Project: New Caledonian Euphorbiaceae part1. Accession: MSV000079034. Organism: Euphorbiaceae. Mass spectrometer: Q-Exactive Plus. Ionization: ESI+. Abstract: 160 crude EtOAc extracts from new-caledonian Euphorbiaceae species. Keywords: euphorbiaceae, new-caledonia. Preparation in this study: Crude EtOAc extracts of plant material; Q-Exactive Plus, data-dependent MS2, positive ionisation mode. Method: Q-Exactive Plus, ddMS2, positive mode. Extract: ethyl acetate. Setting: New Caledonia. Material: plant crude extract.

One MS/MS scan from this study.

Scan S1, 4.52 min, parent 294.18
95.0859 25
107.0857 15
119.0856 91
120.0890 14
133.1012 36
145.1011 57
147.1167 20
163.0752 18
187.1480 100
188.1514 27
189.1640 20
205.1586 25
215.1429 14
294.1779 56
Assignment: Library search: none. No formula scored well. Small ions: 147.1167 C11H15+, 145.1011 C11H13+, 119.0856 C9H11+, 107.0857 C8H11+, 95.0859 C7H11+.
